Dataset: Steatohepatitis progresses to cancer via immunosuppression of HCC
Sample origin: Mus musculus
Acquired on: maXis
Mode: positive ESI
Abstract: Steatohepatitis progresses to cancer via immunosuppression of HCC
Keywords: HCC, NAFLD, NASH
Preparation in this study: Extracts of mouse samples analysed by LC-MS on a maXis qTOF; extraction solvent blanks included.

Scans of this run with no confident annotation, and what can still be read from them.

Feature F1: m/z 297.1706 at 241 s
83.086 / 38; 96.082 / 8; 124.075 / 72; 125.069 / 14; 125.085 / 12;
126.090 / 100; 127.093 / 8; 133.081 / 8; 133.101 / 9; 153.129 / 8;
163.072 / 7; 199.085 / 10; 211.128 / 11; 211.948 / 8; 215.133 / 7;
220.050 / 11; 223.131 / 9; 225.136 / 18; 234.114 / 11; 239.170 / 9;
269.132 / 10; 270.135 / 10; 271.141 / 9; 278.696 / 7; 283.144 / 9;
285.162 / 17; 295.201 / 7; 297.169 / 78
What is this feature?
Tentative composition C16H25O5+. This scan alone may not settle the call. Some main peaks are unassigned, so the spectrum may be mixed.

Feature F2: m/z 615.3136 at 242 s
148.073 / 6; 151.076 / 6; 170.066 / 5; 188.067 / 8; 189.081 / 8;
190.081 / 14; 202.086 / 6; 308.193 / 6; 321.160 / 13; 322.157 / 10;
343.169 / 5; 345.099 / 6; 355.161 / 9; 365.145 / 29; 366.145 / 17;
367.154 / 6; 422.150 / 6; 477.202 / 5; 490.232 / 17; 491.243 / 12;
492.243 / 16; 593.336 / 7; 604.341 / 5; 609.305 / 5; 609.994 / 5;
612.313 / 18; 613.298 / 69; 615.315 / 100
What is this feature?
Tentative composition C33H44N4NaO6+.
Candidates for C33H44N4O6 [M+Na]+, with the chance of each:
Urobilinogen, CCC1=C(C)C(Cc2[nH]c(Cc3[nH]c(CC4NC(=O)C(C)=C4CC)c(C)c3CCC(=O)O)c(CCC(=O)O)c2C)NC1=O 0.49
none of these 0.51
Peak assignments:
m/z 151.076 C9H11O2+
m/z 170.066 C4H12NO6+
m/z 202.086 C12H12NO2+
m/z 345.099 C19H13N4O3+
m/z 492.243 C26H35N3NaO5+
m/z 615.315 precursor

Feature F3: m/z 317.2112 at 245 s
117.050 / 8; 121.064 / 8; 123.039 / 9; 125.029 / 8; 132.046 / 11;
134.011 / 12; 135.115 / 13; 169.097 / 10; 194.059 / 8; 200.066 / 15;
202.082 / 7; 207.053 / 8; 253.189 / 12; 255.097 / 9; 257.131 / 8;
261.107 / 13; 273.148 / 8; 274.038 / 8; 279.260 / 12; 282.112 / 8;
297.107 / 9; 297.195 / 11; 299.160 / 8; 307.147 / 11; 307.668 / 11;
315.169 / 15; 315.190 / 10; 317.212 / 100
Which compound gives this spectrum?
Tentative composition C20H29O3+. This scan alone may not settle the call. Some main peaks are unassigned, so the spectrum may be mixed.

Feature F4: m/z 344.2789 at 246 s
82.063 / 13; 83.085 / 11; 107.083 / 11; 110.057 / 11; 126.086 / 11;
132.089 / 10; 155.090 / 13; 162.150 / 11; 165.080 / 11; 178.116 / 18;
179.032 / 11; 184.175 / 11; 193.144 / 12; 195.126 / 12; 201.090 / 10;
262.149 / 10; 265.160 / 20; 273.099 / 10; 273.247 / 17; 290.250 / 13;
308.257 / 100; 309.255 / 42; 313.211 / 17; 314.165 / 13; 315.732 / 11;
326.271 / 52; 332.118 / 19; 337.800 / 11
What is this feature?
Tentative composition C19H38NO4+. Some main peaks are unassigned, so the spectrum may be mixed.

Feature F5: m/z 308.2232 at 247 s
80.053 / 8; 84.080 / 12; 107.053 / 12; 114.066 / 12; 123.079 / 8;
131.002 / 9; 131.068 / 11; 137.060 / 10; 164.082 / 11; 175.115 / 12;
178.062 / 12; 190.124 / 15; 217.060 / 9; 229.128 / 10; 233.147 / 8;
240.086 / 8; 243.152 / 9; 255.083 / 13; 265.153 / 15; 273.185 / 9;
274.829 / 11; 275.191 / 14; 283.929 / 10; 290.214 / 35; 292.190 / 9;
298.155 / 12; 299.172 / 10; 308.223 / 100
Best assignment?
Tentative composition C18H30NO3+.

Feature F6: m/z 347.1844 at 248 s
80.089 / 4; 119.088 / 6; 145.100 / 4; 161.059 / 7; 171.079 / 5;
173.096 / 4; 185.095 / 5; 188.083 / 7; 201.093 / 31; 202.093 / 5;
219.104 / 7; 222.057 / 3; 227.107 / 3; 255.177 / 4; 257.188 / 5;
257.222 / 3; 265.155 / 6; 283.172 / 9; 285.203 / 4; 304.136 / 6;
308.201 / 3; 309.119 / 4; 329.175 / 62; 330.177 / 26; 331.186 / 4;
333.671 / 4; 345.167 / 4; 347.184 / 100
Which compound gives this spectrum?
Tentative composition C20H27O5+.
Peak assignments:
m/z 145.100 C11H13+
m/z 161.059 C10H9O2+
m/z 171.079 C12H11O+
m/z 173.096 C12H13O+
m/z 185.095 C13H13O+
m/z 201.093 C13H13O2+
m/z 227.107 C15H15O2+
m/z 257.188 C18H25O+
m/z 283.172 C19H23O2+
m/z 329.175 C20H25O4+
m/z 347.184 precursor

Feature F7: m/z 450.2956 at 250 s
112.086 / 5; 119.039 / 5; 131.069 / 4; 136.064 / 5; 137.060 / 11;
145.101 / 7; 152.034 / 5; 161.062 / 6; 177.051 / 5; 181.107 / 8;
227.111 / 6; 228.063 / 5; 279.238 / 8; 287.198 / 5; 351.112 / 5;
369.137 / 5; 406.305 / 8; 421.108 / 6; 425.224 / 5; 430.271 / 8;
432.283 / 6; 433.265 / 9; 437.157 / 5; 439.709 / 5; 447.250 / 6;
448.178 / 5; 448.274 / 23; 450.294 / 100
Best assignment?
Tentative composition C24H40N3O5+. This scan alone may not settle the call.

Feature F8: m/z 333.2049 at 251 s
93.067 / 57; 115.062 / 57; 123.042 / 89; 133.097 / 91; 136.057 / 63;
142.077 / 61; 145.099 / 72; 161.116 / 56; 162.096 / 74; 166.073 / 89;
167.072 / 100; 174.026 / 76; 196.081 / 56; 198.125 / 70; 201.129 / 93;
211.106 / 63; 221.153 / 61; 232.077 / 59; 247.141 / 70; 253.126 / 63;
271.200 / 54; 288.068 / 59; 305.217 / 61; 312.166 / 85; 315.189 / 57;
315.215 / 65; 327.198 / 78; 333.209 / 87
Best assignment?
Composition C20H29O4+; not identified further. This scan alone may not settle the call. Some main peaks are unassigned, so the spectrum may be mixed.

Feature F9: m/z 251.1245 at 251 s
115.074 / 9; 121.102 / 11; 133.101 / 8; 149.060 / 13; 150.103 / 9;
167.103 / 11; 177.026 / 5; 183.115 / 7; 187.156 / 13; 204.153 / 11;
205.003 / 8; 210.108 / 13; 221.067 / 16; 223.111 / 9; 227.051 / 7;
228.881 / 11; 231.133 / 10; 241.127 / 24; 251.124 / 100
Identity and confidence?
Tentative composition C12H20NaO4+. This scan alone may not settle the call.

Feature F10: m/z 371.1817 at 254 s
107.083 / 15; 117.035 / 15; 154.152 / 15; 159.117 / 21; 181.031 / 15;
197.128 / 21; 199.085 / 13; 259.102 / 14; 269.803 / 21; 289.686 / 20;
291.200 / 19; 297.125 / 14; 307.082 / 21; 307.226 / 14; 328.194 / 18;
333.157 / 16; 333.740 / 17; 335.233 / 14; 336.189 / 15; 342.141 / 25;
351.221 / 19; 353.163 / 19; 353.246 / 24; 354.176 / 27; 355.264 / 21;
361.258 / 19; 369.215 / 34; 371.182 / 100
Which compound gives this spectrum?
Tentative composition C20H28NaO5+. This scan alone may not settle the call. Some main peaks are unassigned, so the spectrum may be mixed.

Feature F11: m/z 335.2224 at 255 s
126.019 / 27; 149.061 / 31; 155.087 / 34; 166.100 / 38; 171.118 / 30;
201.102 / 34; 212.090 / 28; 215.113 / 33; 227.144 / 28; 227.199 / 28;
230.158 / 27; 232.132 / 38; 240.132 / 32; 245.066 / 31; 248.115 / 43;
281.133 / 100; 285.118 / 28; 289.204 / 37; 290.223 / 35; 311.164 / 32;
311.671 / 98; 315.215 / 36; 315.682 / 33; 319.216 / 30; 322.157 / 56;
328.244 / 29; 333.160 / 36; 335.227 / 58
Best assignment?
Composition C20H31O4+; not identified further. This scan alone may not settle the call. Some main peaks are unassigned, so the spectrum may be mixed.

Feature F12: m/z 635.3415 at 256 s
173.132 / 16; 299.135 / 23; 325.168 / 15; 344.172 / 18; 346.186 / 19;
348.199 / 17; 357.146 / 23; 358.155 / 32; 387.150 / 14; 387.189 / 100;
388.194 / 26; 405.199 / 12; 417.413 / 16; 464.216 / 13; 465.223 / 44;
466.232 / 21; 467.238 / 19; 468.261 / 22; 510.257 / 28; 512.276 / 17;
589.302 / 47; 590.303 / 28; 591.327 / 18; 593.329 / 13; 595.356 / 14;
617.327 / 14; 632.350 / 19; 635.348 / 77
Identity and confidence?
Neutral losses: H2O to 617.327, C2H2O to 593.329, C2H6O to 589.302. Formula: undetermined. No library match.

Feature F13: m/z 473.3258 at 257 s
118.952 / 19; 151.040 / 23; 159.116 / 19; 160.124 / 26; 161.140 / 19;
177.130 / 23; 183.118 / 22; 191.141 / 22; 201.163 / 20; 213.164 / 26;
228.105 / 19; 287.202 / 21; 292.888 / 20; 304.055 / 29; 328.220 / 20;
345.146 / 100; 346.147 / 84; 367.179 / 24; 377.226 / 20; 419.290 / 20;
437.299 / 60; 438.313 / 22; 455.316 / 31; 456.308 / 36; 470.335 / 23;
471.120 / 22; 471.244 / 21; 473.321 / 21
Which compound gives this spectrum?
Tentative composition C29H45O5+. This scan alone may not settle the call. Some main peaks are unassigned, so the spectrum may be mixed.

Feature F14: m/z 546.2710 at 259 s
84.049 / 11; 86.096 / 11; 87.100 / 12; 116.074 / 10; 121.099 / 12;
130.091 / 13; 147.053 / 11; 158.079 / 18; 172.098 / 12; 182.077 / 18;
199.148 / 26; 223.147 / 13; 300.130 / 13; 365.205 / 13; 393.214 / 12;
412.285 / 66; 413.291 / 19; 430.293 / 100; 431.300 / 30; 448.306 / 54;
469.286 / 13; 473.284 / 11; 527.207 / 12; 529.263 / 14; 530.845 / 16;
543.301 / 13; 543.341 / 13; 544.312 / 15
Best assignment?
Likely formula C26H43NO9S ([M+H]+, ion C26H44NO9S+). Likely class: Steroids and steroid derivatives. This scan alone may not settle the call.
Candidates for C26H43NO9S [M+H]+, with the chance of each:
CC(CCC(=O)NCC(=O)O)C1CCC2C3C(OS(=O)(=O)O)CC4CC(O)CCC4(C)C3CC(O)C12C 0.11
CC(CCC(=O)NCC(=O)O)C1CCC2C3C(O)CC4CC(OS(=O)(=O)O)CCC4(C)C3CC(O)C12C 0.07
Cholane glycine derivative, CC(CCC(=O)NCC(=O)O)C1CCC2C3C(O)CC4CC(O)CCC4(C)C3CC(OS(=O)(=O)O)C12C 0.03
none of these 0.79
Peak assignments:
m/z 86.096 C5H12N+
m/z 172.098 C8H14NO3+
m/z 199.148 C15H19+
m/z 223.147 C17H19+
m/z 300.130 C10H22NO9+
m/z 412.285 C23H42NO3S+
m/z 431.300 C23H43O7+
m/z 448.306 C26H42NO5+

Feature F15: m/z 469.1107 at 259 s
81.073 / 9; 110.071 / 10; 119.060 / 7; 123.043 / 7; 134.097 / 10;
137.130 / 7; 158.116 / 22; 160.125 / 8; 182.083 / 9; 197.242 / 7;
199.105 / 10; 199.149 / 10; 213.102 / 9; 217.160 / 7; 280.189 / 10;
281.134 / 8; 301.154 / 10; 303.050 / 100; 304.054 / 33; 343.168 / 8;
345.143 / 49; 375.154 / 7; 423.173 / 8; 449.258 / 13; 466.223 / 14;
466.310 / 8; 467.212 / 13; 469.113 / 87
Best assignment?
Tentative composition C22H22NaO10+.
Peak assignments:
m/z 199.149 C15H19+
m/z 469.113 precursor
